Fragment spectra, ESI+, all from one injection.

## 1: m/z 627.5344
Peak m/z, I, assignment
341.3055, 100, C21H41O3+
627.5353, 43, C41H71O4+ precursor
95.0854, 30, C7H11+
119.0857, 23, C9H11+
203.1799, 22, C15H23+
91.0541, 20, C7H7+
133.1015, 19, C10H13+
109.1013, 17, C8H13+
105.0699, 16, C8H9+
395.3158, 11, C24H43O4+
93.0698, 11, C7H9+
123.1171, 11, C9H15+
97.1011, 10, C7H13+
131.0857, 9, C10H11+
121.1013, 9, C9H13+
147.1171, 8, C11H15+
107.0856, 7, C8H11+
117.0699, 7, C9H9+
Best ion formula, uncertain: C41H71O4+. It comes off at 1012 s.

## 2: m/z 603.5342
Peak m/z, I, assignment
265.1797, 100, C16H25O3+
247.1519, 25, 
529.4622, 18, C35H61O3+ loss of C4H10O
321.2325, 14, 
585.2307, 12, 
135.0023, 9, 
361.3081, 8, 
149.0192, 7, 
347.3551, 6, 
163.0891, 4, 
287.2580, 4, 
547.4390, 4, 
165.0676, 3, 
303.3203, 3, 
151.0429, 3, 
269.1642, 3, 
317.0180, 3, 
177.1757, 3, 
Best ion formula, uncertain: C39H71O4+. It comes off at 1014 s.

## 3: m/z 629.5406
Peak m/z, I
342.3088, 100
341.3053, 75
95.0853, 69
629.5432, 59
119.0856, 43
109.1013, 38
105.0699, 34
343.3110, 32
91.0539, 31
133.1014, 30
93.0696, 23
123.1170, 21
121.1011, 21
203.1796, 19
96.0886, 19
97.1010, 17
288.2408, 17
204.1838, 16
Best ion formula, uncertain: C41H71O4+. Likely class: Glycerolipids. What was isolated is the M+2 isotope of that ion. It comes off at 1018 s.

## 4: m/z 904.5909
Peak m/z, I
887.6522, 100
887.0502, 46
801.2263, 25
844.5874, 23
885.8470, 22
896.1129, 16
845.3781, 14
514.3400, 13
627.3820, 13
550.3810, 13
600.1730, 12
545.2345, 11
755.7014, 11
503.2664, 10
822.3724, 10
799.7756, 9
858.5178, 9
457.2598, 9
Best ion formula, uncertain: C47H87NO13P+. Some main peaks are unassigned, so the spectrum may be mixed. It comes off at 1025 s.

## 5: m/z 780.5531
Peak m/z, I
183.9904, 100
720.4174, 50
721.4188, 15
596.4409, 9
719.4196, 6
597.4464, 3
Best ion formula, uncertain: C44H79NO8P+. It comes off at 1030 s.

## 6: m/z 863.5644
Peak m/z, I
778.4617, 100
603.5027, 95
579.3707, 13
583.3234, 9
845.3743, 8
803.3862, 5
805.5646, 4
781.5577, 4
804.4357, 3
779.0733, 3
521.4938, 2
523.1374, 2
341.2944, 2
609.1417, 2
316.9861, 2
Best ion formula, uncertain: C45H84O13P+. This scan alone may not settle the call. It comes off at 1030 s.

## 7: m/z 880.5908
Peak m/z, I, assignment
556.4199, 100, C31H58NO7+
821.5279, 17, 
820.5583, 12, 
795.4482, 12, 
697.3593, 9, 
538.6006, 7, 
786.4807, 7, 
862.6664, 6, 
822.7295, 6, 
848.4064, 6, 
861.7712, 5, 
626.3170, 4, 
476.2350, 4, 
815.0160, 4, 
488.5245, 3, 
781.7961, 3, 
779.6043, 3, 
849.0797, 3, 
Best ion formula, uncertain: C45H87NO13P+. This scan alone may not settle the call. It comes off at 1031 s.

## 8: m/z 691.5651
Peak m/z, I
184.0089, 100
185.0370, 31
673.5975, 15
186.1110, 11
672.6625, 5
Likely inorganic or metal-containing ion. This scan alone may not settle the call. It comes off at 1033 s.

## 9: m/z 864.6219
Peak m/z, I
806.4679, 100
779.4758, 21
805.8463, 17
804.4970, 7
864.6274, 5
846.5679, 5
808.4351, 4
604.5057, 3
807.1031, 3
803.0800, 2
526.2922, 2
Best ion formula, uncertain: C46H90NO11S+. This scan alone may not settle the call. Some main peaks are unassigned, so the spectrum may be mixed. It comes off at 1040 s.

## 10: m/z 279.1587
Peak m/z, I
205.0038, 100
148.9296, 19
Best ion formula, uncertain: C16H23O4+. Some main peaks are unassigned, so the spectrum may be mixed. It comes off at 1054 s.

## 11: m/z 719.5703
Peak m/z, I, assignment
183.9930, 100, C7H5O4P+•
701.5123, 19, 
595.4459, 18, C30H64N2O7P+
Ion C39H80N2O7P+, likely [M+H]+ of C39H79N2O7P; structure open. This scan alone may not settle the call. It comes off at 1054 s.

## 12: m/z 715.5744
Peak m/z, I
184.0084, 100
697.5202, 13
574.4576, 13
Best ion formula, uncertain: C40H80N2O6P+. This scan alone may not settle the call. It comes off at 1055 s.

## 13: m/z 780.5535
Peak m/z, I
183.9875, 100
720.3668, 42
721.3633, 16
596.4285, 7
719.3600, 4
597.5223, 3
Best ion formula, uncertain: C44H79NO8P+. It comes off at 1059 s.

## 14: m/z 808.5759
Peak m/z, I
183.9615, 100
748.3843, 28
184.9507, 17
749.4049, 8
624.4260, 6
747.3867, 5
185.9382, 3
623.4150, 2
Best ion formula, uncertain: C46H81NO8P+. What was isolated is the M+2 isotope of that ion. It comes off at 1064 s.

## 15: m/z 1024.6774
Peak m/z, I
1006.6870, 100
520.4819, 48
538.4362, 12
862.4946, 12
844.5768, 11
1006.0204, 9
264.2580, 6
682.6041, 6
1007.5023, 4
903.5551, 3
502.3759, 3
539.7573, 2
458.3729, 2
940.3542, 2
Best ion formula, uncertain: C52H98NO18+. This scan alone may not settle the call. Some main peaks are unassigned, so the spectrum may be mixed. It comes off at 1068 s.

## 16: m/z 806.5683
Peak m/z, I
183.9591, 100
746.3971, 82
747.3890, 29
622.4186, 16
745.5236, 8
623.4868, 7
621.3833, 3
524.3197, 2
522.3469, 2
Best ion formula, uncertain: C46H81NO8P+. This scan alone may not settle the call. Some main peaks are unassigned, so the spectrum may be mixed. It comes off at 1070 s.

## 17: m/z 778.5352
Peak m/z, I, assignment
595.4708, 100, 
146.9820, 60, C2H5NaO4P+
573.4885, 30, C37H65O4+
719.4631, 23, C39H69NaO8P+ loss of C3H9N
184.0737, 12, 
778.5370, 7, C42H78NNaO8P+ precursor
463.2227, 5, C23H37NaO6P+
313.2744, 4, 
Best ion formula, uncertain: C42H78NNaO8P+. Likely class: Glycerophospholipids. It comes off at 1078 s.

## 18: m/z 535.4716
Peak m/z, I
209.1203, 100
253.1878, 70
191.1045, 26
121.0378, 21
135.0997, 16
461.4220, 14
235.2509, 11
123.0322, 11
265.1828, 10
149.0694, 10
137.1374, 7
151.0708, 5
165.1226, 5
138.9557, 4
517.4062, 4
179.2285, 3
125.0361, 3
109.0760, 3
Ion formula C34H63O4+; adduct and structure open. This scan alone may not settle the call. Some main peaks are unassigned, so the spectrum may be mixed. It comes off at 1083 s.

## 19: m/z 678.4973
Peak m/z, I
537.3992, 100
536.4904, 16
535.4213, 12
Best ion formula, uncertain: C36H71NO8P+. What was isolated is the M+2 isotope of that ion. It comes off at 1088 s.

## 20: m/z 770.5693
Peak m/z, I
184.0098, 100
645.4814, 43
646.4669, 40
Best ion formula, uncertain: C43H81NO8P+. This scan alone may not settle the call. It comes off at 1093 s.

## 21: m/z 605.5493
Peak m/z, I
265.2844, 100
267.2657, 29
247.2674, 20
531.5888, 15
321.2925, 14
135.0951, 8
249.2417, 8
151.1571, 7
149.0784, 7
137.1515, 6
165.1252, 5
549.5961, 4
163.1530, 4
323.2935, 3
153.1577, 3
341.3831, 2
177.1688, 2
Ion formula C39H73O4+; adduct and structure open. This scan alone may not settle the call. Some main peaks are unassigned, so the spectrum may be mixed. It comes off at 1117 s.

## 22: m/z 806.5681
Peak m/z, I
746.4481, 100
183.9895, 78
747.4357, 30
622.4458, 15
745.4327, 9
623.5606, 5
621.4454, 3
Best ion formula, uncertain: C46H81NO8P+. Some main peaks are unassigned, so the spectrum may be mixed. It comes off at 1119 s.

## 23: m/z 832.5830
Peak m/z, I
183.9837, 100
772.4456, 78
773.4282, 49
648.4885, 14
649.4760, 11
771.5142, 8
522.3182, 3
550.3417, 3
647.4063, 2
Best ion formula, uncertain: C48H83NO8P+. This scan alone may not settle the call. Some main peaks are unassigned, so the spectrum may be mixed. It comes off at 1131 s.

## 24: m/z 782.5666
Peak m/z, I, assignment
183.9986, 100, CH8NNaO6P+
723.4481, 57, 
722.4839, 37, 
599.4911, 19, 
598.5308, 10, 
721.7963, 7, 
496.3672, 4, 
Best ion formula, uncertain: C42H82NNaO8P+. Likely class: Glycerophospholipids. It comes off at 1143 s.

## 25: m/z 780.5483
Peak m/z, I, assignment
597.4854, 100, 
721.4782, 70, C39H71NaO8P+ loss of C3H9N
146.9819, 58, C2H5NaO4P+
780.5516, 40, C42H80NNaO8P+ precursor
575.5038, 29, C37H67O4+
184.0736, 7, 
465.2372, 4, C23H39NaO6P+
Ion C42H80NNaO8P+, likely [M+Na]+ of C42H80NO8P; structure open. Likely class: Glycerophospholipids. It comes off at 1149 s.

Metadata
Acquired on: LTQ Velos ETD
Study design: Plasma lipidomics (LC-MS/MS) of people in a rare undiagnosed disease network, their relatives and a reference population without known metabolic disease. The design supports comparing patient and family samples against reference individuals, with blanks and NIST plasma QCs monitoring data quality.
Run type: pooled QC
Method: LC-MS/MS lipidomics positive mode
Title: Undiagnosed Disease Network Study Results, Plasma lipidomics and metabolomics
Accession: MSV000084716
